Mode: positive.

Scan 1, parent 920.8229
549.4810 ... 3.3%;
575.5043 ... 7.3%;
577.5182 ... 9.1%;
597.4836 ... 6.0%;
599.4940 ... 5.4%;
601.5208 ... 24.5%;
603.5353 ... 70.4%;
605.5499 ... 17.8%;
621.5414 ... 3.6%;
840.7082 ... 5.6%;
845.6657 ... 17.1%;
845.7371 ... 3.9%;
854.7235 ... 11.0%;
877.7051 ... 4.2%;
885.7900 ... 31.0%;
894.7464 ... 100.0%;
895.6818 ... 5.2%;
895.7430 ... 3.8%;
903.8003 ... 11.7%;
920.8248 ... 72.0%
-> Composition C57H110NO7+; not identified further. tR 9.7 min.

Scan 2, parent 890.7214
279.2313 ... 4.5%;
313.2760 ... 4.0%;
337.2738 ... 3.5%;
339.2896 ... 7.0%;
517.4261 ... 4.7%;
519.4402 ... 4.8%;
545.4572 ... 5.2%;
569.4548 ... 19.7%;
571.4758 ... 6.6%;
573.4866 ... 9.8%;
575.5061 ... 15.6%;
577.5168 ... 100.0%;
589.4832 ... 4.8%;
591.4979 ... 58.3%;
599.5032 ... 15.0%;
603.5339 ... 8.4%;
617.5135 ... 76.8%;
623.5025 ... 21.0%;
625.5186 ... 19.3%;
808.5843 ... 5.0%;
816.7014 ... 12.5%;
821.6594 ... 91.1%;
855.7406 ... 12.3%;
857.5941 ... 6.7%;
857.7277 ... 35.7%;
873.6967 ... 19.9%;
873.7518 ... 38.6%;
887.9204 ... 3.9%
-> Likely formula C57H92O6 ([M+NH4]+, ion C57H96NO6+). Likely class: Glycerolipids. Estimated probability 0.90. tR 9.8 min.
Peak formulas, by exact mass: 873.6967 = C57H93O6+; 816.7014 = C55H92O4+•; 625.5186 = C41H69O4+; 623.5025 = C41H67O4+; 617.5135 = C39H69O5+; 603.5339 = C39H71O4+; 599.5032 = C39H67O4+; 591.4979 = C37H67O5+; 589.4832 = C37H65O5+; 577.5168 = C37H69O4+; 573.4866 = C37H65O4+; 569.4548 = C37H61O4+; 545.4572 = C35H61O4+; 519.4402 = C33H59O4+; 517.4261 = C33H57O4+; 339.2896 = C21H39O3+; 279.2313 = C18H31O2+

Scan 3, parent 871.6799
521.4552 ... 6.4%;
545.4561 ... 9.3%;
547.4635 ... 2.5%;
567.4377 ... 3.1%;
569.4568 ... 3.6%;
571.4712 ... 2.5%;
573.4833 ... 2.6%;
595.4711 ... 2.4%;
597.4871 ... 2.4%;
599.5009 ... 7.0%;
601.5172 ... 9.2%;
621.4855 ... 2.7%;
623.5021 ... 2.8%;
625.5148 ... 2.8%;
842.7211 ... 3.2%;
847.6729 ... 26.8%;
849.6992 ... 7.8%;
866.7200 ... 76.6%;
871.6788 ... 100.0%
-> Ion formula probably C55H92NaO6+. tR 9.8 min.

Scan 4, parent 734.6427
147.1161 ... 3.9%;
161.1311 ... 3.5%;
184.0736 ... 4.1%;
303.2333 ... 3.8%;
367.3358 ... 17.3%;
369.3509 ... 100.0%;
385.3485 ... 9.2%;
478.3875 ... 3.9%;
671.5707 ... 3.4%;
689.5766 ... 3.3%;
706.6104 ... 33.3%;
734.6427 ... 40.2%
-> Ion formula probably C49H84NO3+. Likely class: Steroids and steroid derivatives. Estimated probability 0.80. tR 9.8 min.
Peak formulas, by exact mass: 734.6427 = C49H84NO3+ (precursor); 706.6104 = C47H80NO3+; 385.3485 = C27H45O+; 369.3509 = C27H45+; 367.3358 = C27H43+

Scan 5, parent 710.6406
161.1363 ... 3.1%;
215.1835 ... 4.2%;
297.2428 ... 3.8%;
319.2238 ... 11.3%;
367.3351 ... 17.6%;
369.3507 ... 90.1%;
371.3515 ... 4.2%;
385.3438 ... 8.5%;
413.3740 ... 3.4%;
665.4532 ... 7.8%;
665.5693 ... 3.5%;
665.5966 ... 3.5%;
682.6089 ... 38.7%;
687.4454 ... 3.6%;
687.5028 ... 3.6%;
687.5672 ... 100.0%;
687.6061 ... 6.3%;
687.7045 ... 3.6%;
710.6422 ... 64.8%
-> Ion formula probably C47H84NO3+. This scan alone may not settle the call. tR 9.9 min.

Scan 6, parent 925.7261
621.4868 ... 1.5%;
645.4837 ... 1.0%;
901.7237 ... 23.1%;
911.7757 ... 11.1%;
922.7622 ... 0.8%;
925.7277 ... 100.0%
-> Ion formula probably C59H98NaO6+. This scan alone may not settle the call. tR 10.1 min.

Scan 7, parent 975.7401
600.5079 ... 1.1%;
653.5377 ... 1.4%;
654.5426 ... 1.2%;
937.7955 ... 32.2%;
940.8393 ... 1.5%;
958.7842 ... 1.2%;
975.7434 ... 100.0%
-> Ion formula probably C65H99O6+. This scan alone may not settle the call. tR 10.1 min.

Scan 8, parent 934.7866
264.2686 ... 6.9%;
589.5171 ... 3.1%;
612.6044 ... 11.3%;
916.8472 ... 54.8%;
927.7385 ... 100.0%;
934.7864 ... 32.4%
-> Composition C60H104NO6+; not identified further. Much of the strong signal is not assigned to this ion. tR 10.3 min.

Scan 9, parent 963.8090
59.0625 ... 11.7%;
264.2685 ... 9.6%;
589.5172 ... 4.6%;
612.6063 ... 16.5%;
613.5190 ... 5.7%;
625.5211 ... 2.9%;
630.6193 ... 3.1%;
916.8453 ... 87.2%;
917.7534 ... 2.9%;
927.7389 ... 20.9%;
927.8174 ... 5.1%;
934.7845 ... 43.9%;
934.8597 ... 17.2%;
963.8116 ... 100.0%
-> Ion formula probably C61H107N2O6+. Another ion of the same compound would help confirm this. tR 10.3 min.

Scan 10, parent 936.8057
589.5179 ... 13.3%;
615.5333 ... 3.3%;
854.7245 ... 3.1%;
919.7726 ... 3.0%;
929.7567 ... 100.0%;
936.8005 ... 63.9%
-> Composition C60H106NO6+; not identified further. Much of the strong signal is not assigned to this ion. tR 10.4 min.

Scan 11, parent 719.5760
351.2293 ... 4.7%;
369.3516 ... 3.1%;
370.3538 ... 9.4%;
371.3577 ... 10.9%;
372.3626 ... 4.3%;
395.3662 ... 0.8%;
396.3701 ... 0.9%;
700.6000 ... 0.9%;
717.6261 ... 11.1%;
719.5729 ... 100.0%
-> Ion formula probably C49H76NaO2+. This scan alone may not settle the call. tR 10.6 min.

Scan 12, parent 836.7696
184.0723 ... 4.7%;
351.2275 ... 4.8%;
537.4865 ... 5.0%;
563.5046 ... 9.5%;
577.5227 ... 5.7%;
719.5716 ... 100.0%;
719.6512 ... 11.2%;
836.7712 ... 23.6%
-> Composition C52H102NO6+; not identified further. Much of the strong signal is not assigned to this ion. tR 10.6 min.

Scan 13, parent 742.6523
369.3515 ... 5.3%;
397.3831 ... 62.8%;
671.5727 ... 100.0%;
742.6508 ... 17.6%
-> Likely SE 29:1/22:6, CCC=CCC=CCC=CCC=CCC=CCC=CCCC(=O)OC1CCC2(C)C(=CCC3C2CCC2(C)C(C(C)CCC(CC)C(C)C)CCC32)C1 or a close isomer (C51H80O2, [M+NH4]+). Estimated probability 0.72. tR 10.8 min.
Peak formulas, by exact mass: 742.6508 = C51H84NO2+ (precursor); 671.5727 = C47H75O2+; 397.3831 = C29H49+; 369.3515 = C27H45+
Ranked candidates for C51H80O2 [M+NH4]+: SE 29:1/22:6, CCC=CCC=CCC=CCC=CCC=CCC=CCCC(=O)OC1CCC2(C)C(=CCC3C2CCC2(C)C(C(C)CCC(CC)C(C)C)CCC32)C1: 0.72; something else: 0.28

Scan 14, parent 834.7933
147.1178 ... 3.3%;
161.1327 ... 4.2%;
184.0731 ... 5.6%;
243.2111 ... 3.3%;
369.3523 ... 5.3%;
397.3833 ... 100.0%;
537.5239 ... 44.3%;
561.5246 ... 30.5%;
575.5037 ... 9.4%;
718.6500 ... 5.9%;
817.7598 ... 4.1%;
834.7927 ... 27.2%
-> Ion formula probably C53H104NO5+. tR 10.9 min.
Peak formulas, by exact mass: 834.7927 = C53H104NO5+ (precursor); 817.7598 = C53H101O5+; 561.5246 = C37H69O3+; 537.5239 = C35H69O3+; 397.3833 = C29H49+; 369.3523 = C27H45+; 161.1327 = C12H17+

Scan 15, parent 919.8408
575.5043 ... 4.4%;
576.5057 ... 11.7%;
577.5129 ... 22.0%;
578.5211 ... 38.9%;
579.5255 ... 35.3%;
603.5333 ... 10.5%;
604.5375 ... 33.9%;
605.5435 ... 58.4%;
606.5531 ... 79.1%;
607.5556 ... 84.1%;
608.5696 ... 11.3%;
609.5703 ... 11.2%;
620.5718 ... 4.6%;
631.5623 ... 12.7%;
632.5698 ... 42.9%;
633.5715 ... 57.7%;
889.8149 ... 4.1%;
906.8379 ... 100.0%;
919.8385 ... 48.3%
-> Ion formula probably C57H111N2O6+. Another ion of the same compound would help confirm this. Estimated probability 0.88. tR 10.9 min.
Peak formulas, by exact mass: 919.8385 = C57H111N2O6+ (precursor); 633.5715 = C40H75NO4+•; 605.5435 = C34H73N2O6+; 577.5129 = C32H69N2O6+; 575.5043 = C37H67O4+

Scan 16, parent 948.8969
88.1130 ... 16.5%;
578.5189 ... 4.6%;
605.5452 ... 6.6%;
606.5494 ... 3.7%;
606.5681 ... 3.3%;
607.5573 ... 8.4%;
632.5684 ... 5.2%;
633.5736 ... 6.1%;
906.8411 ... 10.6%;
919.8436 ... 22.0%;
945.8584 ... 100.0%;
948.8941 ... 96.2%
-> Ion formula probably C60H118NO6+. This scan alone may not settle the call. tR 10.9 min.

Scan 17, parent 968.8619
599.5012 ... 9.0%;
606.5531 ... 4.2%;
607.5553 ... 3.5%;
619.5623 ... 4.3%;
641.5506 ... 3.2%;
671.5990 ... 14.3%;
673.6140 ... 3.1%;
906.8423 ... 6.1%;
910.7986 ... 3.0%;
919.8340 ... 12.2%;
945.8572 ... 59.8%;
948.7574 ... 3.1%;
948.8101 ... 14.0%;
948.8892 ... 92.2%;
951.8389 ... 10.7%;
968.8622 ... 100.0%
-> Ion formula probably C62H114NO6+. Much of the strong signal is not assigned to this ion. tR 10.9 min.

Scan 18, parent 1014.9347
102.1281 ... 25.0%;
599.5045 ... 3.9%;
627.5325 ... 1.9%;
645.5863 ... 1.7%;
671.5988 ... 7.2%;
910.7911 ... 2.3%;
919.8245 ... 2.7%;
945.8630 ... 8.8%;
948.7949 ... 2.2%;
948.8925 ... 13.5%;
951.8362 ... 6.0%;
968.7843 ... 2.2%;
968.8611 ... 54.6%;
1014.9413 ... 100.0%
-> Ion formula probably C65H124NO6+. This scan alone may not settle the call. tR 10.9 min.

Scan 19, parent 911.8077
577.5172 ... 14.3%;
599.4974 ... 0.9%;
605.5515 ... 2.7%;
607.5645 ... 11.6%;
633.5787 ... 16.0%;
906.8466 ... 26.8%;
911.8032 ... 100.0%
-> Composition C57H108NaO6+; not identified further. Likely class: Glycerolipids. Another ion of the same compound would help confirm this. Estimated probability 0.96. tR 11.1 min.

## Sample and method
Source: Mus musculus
Study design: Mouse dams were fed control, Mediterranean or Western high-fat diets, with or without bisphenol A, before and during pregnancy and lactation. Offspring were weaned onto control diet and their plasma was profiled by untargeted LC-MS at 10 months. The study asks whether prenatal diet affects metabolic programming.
Treatment: maternal Mediterranean diet plus BPA
Material: plasma
Time: 10 months
Dataset: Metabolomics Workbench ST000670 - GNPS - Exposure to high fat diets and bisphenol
Keywords: Metabolomics Workbench, ST000670, MS analysis
